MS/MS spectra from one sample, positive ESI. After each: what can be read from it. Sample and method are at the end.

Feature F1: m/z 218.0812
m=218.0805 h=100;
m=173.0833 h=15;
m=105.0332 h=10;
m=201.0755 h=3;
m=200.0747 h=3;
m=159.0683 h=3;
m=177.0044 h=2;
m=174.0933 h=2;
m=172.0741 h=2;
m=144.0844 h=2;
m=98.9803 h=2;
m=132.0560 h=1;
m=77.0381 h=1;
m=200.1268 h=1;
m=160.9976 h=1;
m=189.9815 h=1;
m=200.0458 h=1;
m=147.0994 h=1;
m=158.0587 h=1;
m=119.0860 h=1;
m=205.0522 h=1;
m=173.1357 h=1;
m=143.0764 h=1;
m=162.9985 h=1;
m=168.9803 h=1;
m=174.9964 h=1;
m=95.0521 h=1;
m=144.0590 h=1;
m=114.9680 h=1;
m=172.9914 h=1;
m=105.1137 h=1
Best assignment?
Tentatively 2-(1-methyl-4-oxoquinolin-2-yl)acetic acid, Cn1c(CC(=O)O)cc(=O)c2ccccc21 (C12H11NO3, [M+H]+). Likely class: Quinolines and derivatives. (p = 0.54). tR 1.7 min.
Possible structures for C12H11NO3 [M+H]+ (probability): 2-(1-methyl-4-oxoquinolin-2-yl)acetic acid, Cn1c(CC(=O)O)cc(=O)c2ccccc21 54%; 2-(1-methyl-2-oxoquinolin-4-yl)acetic acid, Cn1c(=O)cc(CC(=O)O)c2ccccc21 6%; not listed 40%

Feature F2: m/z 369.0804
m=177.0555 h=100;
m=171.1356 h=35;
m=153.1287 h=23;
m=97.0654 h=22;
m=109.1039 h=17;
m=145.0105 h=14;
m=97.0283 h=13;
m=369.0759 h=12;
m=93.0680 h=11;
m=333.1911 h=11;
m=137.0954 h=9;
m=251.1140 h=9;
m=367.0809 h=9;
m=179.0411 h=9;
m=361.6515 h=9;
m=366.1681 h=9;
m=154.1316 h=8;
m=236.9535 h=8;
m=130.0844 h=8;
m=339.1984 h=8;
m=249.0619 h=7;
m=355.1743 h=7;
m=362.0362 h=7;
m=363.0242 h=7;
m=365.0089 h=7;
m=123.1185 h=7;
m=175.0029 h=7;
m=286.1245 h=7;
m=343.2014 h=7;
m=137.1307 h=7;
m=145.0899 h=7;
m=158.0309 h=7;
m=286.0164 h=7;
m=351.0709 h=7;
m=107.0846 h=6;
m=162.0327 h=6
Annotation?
Likely formula C16H16O10 ([M+H]+, ion C16H17O10+). This scan alone may not settle the call. (p = 0.80). tR 1.7 min.

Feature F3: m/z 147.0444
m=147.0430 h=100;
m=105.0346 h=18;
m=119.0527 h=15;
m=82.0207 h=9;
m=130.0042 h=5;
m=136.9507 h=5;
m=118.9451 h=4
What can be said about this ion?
Tentative composition C9H7O2+. This scan alone may not settle the call. tR 1.8 min.

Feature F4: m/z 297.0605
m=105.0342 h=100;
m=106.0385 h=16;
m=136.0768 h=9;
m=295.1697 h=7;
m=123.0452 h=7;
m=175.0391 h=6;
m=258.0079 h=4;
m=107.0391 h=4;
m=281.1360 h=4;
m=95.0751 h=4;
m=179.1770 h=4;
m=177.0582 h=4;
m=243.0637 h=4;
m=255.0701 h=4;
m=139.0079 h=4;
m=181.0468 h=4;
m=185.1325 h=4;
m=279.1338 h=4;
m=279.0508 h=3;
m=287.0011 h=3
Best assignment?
Tentative composition C13H13O8+. This scan alone may not settle the call. (p = 0.78). tR 1.8 min.

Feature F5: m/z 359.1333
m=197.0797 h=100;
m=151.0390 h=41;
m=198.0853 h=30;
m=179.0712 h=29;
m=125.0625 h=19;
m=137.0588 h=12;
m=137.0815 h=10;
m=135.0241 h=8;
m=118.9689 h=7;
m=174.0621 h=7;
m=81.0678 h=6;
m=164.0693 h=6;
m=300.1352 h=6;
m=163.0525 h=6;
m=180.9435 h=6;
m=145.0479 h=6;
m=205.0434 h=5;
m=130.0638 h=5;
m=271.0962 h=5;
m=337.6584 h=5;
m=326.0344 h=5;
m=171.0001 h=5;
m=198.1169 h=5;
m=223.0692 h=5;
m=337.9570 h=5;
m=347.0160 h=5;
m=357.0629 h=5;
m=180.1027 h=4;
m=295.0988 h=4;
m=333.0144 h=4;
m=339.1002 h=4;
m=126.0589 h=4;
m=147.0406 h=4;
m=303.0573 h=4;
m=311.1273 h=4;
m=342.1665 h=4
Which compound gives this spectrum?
Likely formula C16H22O9 ([M+H]+, ion C16H23O9+). (p = 0.84). tR 1.8 min.

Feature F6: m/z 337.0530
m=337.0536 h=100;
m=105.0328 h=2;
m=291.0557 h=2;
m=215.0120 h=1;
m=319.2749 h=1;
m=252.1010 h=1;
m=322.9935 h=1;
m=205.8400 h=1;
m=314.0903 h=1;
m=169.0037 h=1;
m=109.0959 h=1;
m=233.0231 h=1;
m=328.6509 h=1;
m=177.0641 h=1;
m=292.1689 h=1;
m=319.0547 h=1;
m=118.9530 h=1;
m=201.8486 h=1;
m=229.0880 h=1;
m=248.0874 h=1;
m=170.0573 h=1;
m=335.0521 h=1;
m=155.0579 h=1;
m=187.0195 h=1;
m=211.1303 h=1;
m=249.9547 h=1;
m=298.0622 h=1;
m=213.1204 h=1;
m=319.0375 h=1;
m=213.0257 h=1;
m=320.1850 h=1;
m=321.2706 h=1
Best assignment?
The ion is C13H14NaO9+. This ion alone may not settle the call. tR 1.8 min.

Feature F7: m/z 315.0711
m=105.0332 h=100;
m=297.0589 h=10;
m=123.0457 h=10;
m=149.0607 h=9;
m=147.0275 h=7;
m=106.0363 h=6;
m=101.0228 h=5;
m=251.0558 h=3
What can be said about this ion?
Tentatively 2-benzoyloxy-3,4,5-trihydroxyhexanedioic acid, O=C(OC(C(=O)O)C(O)C(O)C(O)C(=O)O)c1ccccc1 (C13H14O9, [M+H]+). (p = 0.65). tR 1.8 min.
Possible structures for C13H14O9 [M+H]+ (probability): 2-benzoyloxy-3,4,5-trihydroxyhexanedioic acid, O=C(OC(C(=O)O)C(O)C(O)C(O)C(=O)O)c1ccccc1 65%; not listed 35%

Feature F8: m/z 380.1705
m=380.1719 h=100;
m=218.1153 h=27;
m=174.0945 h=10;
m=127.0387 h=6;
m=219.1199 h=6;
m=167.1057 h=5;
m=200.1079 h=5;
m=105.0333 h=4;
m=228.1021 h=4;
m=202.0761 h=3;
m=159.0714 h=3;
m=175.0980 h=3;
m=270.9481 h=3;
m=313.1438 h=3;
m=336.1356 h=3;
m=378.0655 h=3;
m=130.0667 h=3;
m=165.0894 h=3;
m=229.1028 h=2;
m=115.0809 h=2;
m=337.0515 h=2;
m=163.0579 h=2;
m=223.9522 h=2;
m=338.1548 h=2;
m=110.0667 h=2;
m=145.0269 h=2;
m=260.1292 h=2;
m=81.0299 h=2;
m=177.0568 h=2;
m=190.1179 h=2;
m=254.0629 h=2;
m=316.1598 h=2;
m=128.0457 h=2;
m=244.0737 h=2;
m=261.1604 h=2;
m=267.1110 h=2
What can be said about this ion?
Likely formula C19H25NO7 ([M+H]+, ion C19H26NO7+). This scan alone may not settle the call. (p = 0.90). tR 1.8 min.

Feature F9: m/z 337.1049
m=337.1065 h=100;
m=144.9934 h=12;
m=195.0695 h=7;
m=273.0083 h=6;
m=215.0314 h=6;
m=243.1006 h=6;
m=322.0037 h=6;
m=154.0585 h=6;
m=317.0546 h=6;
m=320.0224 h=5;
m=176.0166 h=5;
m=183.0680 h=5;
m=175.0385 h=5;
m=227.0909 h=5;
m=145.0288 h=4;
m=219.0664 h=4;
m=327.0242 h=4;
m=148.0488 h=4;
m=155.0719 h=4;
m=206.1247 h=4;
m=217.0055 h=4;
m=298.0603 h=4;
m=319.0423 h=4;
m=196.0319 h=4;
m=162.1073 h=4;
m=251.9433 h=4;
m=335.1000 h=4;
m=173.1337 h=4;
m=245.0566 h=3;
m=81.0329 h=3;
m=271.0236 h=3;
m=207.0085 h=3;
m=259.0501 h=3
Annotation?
Tentative composition C18H18NaO5+. This scan alone may not settle the call. tR 1.8 min.

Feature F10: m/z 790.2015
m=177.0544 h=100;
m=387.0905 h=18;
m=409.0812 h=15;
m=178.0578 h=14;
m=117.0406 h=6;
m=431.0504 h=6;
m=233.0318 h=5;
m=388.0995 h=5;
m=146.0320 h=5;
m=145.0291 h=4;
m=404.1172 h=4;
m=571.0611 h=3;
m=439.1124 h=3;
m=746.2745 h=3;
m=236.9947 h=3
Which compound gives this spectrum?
Likely O-Feruloylgalactaric acid, COc1cc(C=CC(=O)OC(C(=O)O)C(O)C(O)C(O)C(=O)O)ccc1O (C16H18O11, [2M+NH4]+). Likely class: Organooxygen compounds. This ion alone may not settle the call. (p = 0.79). tR 1.9 min.

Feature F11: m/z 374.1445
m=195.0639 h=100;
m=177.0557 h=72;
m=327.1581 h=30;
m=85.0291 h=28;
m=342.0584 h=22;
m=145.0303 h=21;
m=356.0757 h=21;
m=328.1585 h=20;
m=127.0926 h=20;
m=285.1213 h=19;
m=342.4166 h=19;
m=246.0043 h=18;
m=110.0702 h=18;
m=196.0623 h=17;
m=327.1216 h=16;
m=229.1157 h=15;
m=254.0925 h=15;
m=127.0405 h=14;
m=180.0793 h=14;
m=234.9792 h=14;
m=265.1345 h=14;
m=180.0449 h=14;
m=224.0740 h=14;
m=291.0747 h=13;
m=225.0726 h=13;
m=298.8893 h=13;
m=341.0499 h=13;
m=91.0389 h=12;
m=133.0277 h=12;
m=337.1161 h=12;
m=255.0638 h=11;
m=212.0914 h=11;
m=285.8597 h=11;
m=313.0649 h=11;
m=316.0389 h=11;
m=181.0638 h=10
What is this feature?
Tentative composition C16H24NO9+. tR 1.9 min.

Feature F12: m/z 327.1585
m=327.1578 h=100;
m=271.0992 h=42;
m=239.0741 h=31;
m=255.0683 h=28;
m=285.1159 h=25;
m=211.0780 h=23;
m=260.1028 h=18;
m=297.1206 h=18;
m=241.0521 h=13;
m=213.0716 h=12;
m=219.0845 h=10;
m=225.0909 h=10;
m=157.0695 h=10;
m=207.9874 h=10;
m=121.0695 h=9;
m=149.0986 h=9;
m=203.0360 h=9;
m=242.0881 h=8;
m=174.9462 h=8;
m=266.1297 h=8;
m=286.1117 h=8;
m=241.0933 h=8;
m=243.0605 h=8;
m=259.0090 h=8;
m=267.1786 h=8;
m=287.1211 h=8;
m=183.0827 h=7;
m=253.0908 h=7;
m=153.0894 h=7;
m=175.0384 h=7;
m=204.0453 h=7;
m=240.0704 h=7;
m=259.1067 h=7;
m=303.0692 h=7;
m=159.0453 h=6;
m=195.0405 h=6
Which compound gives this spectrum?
Tentative composition C20H23O4+. Much of the strong signal is not assigned to this ion. tR 1.9 min.

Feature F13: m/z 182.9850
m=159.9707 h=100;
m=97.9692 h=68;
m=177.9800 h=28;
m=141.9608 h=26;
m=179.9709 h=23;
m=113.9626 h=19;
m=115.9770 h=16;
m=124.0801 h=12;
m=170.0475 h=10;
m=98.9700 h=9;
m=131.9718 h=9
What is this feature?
Reads as inorganic or metal-containing ion. (p = 0.80). tR 2.0 min.

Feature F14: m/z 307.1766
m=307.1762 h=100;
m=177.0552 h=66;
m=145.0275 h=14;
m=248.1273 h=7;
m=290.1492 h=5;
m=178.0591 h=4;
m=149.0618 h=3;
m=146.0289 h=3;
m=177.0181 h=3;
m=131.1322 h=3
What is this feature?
Likely Feruloyl agmatine, COc1cc(C=CC(=O)NCCCCNC(=N)N)ccc1O (C15H22N4O3, [M+H]+). Likely class: Cinnamic acids and derivatives. (p = 0.83). tR 2.0 min.
Possible structures for C15H22N4O3 [M+H]+ (probability): Feruloyl agmatine, COc1cc(C=CC(=O)NCCCCNC(=N)N)ccc1O 83%; not listed 17%

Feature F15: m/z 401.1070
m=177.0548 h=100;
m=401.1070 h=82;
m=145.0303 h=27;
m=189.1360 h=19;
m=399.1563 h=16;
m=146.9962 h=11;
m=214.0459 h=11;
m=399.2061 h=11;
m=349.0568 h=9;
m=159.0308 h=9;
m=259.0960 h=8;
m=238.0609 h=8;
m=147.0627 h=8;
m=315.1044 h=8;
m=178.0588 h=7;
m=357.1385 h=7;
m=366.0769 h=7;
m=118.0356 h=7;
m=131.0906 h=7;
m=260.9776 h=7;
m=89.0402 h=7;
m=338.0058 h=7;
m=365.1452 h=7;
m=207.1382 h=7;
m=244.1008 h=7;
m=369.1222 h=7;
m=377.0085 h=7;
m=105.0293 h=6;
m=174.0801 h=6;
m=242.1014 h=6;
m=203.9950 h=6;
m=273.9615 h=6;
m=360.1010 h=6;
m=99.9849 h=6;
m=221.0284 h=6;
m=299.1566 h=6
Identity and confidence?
Likely formula C17H20O11 ([M+H]+, ion C17H21O11+). This scan alone may not settle the call. (p = 0.90). tR 2.1 min.

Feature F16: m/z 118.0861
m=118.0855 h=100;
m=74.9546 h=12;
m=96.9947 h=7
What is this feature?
The ion is C5H12NO2+. This scan alone may not settle the call. tR 2.1 min.

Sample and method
Organism: Citrus sinensis
Mass spectrometer: maXis 4G
Study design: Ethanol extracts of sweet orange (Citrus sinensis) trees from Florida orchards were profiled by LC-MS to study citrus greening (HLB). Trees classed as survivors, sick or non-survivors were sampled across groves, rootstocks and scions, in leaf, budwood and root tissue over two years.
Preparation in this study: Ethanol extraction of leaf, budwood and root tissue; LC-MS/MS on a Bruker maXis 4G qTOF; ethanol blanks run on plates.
Sample: health: Survivor; disease rating: 1; setting: orchard grove; strain: Hamlin scion; genotype: rootstock Swingle; material: Budwood; extract: ethanol
Project: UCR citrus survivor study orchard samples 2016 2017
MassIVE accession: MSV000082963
